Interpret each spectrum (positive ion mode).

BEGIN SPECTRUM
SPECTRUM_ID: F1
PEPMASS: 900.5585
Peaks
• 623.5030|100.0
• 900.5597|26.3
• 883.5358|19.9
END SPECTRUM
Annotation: C47H83NO13P+; most likely C47H79O13P as [M+NH4]+. No structure assigned. Confidence 0.90. Elutes at 5.2 min.

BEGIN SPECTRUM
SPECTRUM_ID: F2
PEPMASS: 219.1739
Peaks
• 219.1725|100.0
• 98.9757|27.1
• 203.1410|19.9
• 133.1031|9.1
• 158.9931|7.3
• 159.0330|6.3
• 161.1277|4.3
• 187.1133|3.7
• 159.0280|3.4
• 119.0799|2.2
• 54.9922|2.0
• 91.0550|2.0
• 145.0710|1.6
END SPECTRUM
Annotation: The ion is C15H23O+. A better scan would help confirm this. Elutes at 5.3 min.

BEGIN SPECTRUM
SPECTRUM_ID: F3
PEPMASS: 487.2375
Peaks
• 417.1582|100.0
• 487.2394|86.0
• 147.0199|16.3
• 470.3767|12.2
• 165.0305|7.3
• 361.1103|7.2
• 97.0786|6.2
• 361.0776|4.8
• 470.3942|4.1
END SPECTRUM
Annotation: C24H41O6P2+; most likely C24H40O6P2 as [M+H]+. No structure assigned. Confidence 0.75. Elutes at 5.2 min.
Structure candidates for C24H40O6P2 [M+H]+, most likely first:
CC(C)(C)COP1OCC2(CO1)COP(Oc1ccc(C(C)(C)C)cc1C(C)(C)C)OC2 (in silico), p=0.20
none of these, p=0.80

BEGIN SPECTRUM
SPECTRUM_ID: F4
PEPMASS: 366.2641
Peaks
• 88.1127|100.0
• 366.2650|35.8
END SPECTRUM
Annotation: Tentative composition C21H36NO4+. Confidence 0.85. Elutes at 5.0 min.

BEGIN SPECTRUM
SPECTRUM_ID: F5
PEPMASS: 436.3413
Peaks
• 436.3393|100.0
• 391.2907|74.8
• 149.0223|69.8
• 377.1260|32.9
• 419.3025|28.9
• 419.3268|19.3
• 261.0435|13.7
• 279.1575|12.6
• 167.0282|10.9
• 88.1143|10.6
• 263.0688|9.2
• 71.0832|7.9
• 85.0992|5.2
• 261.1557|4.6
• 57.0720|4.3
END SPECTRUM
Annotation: The ion is C26H46NO4+. A better scan would help confirm this. Elutes at 5.2 min.

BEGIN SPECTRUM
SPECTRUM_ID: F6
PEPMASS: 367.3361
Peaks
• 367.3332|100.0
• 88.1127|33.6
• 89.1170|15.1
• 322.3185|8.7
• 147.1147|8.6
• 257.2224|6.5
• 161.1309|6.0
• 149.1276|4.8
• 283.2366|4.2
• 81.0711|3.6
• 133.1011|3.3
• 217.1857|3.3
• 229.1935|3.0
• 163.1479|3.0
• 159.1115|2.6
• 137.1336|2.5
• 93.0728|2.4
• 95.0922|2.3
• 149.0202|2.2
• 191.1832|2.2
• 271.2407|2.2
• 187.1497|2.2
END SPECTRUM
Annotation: Tentative composition C27H43+. This ion alone may not settle the call. Elutes at 5.3 min.

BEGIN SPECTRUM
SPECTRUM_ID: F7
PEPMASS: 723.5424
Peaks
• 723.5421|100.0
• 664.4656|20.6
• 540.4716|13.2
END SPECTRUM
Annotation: Tentatively the lipid SM 34:2;O2 (C39H77N2O6P, [M+Na]+). Confidence 0.56. Elutes at 5.3 min.

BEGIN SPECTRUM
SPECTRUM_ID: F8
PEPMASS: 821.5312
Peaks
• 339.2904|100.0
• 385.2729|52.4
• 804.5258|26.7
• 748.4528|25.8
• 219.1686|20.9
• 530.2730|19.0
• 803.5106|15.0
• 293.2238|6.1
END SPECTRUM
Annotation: Tentative composition C46H78O10P+. Elutes at 5.2 min.

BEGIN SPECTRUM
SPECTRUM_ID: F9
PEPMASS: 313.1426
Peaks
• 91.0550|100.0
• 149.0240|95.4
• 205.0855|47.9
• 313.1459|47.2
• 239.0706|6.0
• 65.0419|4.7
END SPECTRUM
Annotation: Likely Benzyl butyl phthalate, CCCCOC(=O)c1ccccc1C(=O)OCc1ccccc1 or a close isomer (C19H20O4, [M+H]+). Class: Benzene and substituted derivatives. Confidence 0.72. Elutes at 5.1 min.
Structure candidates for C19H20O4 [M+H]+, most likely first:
Benzyl butyl phthalate, CCCCOC(=O)c1ccccc1C(=O)OCc1ccccc1, p=0.72
none of these, p=0.28

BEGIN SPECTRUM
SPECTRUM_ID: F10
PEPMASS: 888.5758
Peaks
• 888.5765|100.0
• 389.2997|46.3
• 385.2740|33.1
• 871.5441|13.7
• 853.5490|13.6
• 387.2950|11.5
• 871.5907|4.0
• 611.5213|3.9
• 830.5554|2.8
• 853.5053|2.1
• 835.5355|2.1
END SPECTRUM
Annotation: The ion is C50H83NO10P+. Elutes at 5.2 min.

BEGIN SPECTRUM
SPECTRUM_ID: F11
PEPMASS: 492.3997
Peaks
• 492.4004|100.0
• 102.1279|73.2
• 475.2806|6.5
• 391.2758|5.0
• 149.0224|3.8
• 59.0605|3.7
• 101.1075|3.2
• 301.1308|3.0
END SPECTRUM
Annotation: Low-mass fragments fit 102.1279 C6H16N+, 59.0605 C2H7N2+. Elutes at 5.0 min.

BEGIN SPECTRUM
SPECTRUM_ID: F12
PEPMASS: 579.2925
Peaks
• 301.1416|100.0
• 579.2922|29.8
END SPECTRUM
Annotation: The ion is C32H44NaO8+. A better scan would help confirm this. Confidence 0.92. Elutes at 5.0 min.

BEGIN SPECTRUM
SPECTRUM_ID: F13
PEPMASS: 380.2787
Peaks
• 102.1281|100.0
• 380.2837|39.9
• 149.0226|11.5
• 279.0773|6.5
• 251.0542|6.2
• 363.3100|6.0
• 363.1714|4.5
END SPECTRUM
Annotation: Formula candidates: C22H38NO4+ (score 0.63, explains 49%). The first would be C22H37NO4 as [M+H]+. Low-mass fragments fit 102.1281 C6H16N+. Elutes at 5.2 min.

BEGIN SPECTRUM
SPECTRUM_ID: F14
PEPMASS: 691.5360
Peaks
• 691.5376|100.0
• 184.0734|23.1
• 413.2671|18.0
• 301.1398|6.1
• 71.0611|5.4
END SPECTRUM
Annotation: Formula candidates: C37H76N2O7P+ (score 0.25, explains 94%). Low-mass fragments fit 71.0611 C3H7N2+. Elutes at 4.9 min.

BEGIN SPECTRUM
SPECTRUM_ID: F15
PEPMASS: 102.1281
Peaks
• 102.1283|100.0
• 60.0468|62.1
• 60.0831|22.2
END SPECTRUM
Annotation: Tentative composition C6H16N+. Elutes at 5.3 min.

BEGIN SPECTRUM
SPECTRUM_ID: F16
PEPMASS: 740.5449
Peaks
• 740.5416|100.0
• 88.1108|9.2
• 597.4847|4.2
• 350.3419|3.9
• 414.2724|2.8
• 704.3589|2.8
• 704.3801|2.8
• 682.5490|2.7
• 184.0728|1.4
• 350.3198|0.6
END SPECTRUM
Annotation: Formula candidates: C38H79NO10P+ (score 0.26, explains 79%). Low-mass fragments fit 88.1108 C5H14N+. Elutes at 5.1 min.

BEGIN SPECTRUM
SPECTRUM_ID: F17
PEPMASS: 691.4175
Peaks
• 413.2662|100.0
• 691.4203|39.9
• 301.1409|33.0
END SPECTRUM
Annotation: Tentative composition C40H60NaO8+. A better scan would help confirm this. Confidence 0.88. Elutes at 5.2 min.

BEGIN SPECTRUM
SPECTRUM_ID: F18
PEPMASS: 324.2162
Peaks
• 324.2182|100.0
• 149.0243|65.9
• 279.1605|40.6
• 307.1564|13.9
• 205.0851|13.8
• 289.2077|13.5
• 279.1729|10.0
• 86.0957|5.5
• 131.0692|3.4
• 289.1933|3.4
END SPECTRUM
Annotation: Tentative composition C18H30NO4+. A better scan would help confirm this. Elutes at 5.2 min.

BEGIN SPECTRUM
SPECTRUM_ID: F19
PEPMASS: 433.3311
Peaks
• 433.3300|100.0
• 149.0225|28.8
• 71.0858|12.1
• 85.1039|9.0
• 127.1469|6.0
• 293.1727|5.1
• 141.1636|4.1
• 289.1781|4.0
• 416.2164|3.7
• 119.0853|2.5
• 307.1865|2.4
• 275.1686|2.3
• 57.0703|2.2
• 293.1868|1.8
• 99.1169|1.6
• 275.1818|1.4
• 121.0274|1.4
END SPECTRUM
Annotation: Assigned ions: 149.0225 C8H5O3+, 127.1469 C9H19+, 71.0858 C5H11+. C27H45O4+; most likely C27H44O4 as [M+H]+. No structure assigned. Confidence 0.99. Elutes at 5.1 min.
Structure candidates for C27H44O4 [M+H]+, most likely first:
2-O-decyl 1-O-nonyl benzene-1,2-dicarboxylate, CCCCCCCCCCOC(=O)c1ccccc1C(=O)OCCCCCCCCC, p=0.30
CC(C)CCCCCCCOC(=O)c1ccccc1C(=O)OCCCCCCC(C)C, p=0.03
CC(CCCOC(=O)c1ccccc1C(=O)OCCC(C)CC(C)(C)C)CC(C)(C)C (in silico), p=0.03
none of these, p=0.64

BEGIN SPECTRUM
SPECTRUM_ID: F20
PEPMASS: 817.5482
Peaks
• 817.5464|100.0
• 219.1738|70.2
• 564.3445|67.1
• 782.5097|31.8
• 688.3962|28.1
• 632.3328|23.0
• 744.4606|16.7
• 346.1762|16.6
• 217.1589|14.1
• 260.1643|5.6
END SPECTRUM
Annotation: Fragment formulas: 782.5097 C48H68N3O6+, 564.3445 C33H46N3O5+, 219.1738 C15H23O+. C48H73N4O7+; most likely C48H69N3O7 as [M+NH4]+. No structure assigned. Confidence 0.74. Elutes at 5.3 min.
Structure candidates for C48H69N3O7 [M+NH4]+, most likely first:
CC(C)(C)c1cc(Cn2c(=O)n(Cc3cc(C(C)(C)C)c(O)c(C(C)(C)C)c3)c(=O)n(C(O)c3cc(C(C)(C)C)c(O)c(C(C)(C)C)c3)c2=O)cc(C(C)(C)C)c1O (in silico), p=0.12
CC(C)(C)c1cc(Cn2c(=O)n(Cc3cc(C(C)(C)C)c(O)c(C(C)(C)C)c3)c(=O)n(Cc3cc(C(C)(C)C)c(O)c(C(C)(C)CO)c3)c2=O)cc(C(C)(C)C)c1O (in silico), p=0.04
none of these, p=0.84

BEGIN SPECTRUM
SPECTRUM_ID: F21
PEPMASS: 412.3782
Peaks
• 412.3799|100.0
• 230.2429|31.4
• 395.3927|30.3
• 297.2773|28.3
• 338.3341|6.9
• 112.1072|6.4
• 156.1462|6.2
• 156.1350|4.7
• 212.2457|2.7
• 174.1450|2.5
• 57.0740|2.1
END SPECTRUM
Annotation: The ion is C25H50NO3+. A better scan would help confirm this. Elutes at 5.3 min.

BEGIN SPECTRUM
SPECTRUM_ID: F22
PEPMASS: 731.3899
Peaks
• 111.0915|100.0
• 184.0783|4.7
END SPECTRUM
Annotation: Tentative composition C41H52N6NaO5+. Confidence 0.78. Elutes at 4.9 min.
Structure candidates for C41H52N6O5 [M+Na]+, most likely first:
Palinavir, CC(C)C(NC(=O)c1ccc2ccccc2n1)C(=O)NC(Cc1ccccc1)C(O)CN1CCC(OCc2ccncc2)CC1C(=O)NC(C)(C)C, p=0.27
none of these, p=0.73

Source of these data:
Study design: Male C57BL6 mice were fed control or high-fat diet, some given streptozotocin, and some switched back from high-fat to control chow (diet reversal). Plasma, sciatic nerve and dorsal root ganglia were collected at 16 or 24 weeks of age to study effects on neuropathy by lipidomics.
Run type: pooled QC
Project: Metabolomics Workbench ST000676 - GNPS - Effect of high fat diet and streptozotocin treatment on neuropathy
